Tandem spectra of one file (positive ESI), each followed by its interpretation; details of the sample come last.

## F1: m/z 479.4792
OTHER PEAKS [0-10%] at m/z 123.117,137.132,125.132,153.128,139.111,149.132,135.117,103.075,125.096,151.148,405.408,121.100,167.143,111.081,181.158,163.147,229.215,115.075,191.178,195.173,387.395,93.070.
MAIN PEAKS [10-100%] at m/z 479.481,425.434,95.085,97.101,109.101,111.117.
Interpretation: Main product ions: 425.434 C28H57O2+, 109.101 C8H13+, 97.101 C7H13+, 95.085 C7H11+. Tentative composition C32H63O2+. It comes off at 70.7 min.

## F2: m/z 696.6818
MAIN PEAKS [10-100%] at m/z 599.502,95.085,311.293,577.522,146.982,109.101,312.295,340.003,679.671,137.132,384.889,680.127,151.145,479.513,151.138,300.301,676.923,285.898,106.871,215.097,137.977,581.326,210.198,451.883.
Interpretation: Peaks explained: 311.293 C20H39O2+, 109.101 C8H13+, 95.085 C7H11+. Tentative composition C44H90NO4+. It comes off at 70.7 min.

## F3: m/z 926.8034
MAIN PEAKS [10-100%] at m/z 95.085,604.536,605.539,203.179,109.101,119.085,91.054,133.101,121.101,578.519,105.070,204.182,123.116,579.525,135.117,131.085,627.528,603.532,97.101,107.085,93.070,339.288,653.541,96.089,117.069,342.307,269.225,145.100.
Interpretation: Composition C59H106NO6+; not identified further. Likely class: Glycerolipids. What was isolated is the M+2 isotope of that ion. It comes off at 70.9 min.

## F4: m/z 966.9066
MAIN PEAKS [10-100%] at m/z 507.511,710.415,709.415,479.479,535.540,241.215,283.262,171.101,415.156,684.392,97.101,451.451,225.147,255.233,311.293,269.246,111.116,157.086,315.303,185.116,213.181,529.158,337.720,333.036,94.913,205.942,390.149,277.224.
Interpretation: Fragments with one fitting formula: 157.086 C8H13O3+, 97.101 C7H13+. No formula scored well. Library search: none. It comes off at 71.0 min.

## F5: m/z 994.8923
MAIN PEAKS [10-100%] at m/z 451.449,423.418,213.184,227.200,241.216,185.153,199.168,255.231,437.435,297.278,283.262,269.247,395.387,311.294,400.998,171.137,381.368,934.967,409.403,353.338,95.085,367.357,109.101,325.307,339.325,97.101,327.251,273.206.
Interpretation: Fragments with one fitting formula: 109.101 C8H13+, 97.101 C7H13+, 95.085 C7H11+. No formula scored well. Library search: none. It comes off at 71.0 min.

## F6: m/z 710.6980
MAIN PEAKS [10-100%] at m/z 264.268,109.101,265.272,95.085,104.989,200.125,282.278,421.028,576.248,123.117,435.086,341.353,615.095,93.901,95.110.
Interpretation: Fragments: 264.268 C18H34N+, 109.101 C8H13+, 95.085 C7H11+. Tentative composition C45H92NO4+. It comes off at 71.1 min.

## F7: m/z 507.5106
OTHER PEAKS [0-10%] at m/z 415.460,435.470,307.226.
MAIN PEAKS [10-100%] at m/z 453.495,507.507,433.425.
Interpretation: Tentative composition C34H67O2+. This scan alone may not settle the call. Some main peaks are unassigned, so the spectrum may be mixed. It comes off at 71.1 min.

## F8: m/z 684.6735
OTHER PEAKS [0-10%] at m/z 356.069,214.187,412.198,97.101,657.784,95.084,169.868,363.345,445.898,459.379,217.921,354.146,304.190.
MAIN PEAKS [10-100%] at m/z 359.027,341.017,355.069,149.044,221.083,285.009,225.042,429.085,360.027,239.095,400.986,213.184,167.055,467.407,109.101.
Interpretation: Reads as siloxane background ion. It comes off at 71.2 min.

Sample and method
Species: Mus musculus
MS platform: LTQ Orbitrap Velos
Extract: MPLEx chloroform/methanol, lipid phase
Material: brain cortex
Treatment: West Nile virus E218A mutant
Time: 1 days
Method: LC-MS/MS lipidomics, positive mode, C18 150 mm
Strain: C57BL/6J
Project: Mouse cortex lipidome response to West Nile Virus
